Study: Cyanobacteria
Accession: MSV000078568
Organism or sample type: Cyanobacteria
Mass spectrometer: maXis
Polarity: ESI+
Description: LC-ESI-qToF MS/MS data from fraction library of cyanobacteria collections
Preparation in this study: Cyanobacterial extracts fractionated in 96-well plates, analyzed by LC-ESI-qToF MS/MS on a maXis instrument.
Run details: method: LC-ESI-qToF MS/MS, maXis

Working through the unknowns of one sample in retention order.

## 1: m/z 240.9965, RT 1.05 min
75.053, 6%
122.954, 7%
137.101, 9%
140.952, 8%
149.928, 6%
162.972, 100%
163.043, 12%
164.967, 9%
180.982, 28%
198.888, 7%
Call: Reads as inorganic or metal-containing ion. (p = 0.80)

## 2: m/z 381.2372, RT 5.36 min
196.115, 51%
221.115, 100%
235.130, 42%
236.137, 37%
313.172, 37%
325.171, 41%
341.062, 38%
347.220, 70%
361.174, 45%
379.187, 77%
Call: Best ion formula, uncertain: C23H34NaO3+. This ion alone may not settle the call. Some main peaks are unassigned, so the spectrum may be mixed.

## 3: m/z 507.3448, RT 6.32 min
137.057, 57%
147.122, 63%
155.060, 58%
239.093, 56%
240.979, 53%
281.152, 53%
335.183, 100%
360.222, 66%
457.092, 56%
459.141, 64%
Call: Best ion formula, uncertain: C26H52O7P+. This ion alone may not settle the call.

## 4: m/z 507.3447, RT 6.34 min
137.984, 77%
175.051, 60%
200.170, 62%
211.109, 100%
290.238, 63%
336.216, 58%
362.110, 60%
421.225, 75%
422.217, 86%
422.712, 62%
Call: Best ion formula, uncertain: C26H52O7P+. This ion alone may not settle the call.

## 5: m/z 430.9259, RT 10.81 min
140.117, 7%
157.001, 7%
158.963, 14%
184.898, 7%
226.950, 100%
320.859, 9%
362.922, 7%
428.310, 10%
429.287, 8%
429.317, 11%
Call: Reads as inorganic or metal-containing ion. This scan alone may not settle the call. (p = 0.71)

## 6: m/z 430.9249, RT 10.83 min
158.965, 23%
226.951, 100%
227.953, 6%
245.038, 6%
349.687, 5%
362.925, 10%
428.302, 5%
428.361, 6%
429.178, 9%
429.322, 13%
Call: Reads as inorganic or metal-containing ion. (p = 0.80)

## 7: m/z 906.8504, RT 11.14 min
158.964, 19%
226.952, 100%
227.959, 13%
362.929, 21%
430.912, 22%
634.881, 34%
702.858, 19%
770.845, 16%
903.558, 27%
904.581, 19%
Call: Best ion formula, uncertain: C57H112NO6+. Some main peaks are unassigned, so the spectrum may be mixed.

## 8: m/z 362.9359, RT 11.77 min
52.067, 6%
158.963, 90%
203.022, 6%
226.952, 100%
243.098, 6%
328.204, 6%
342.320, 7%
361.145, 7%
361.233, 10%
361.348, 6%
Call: Reads as inorganic or metal-containing ion. (p = 0.80)
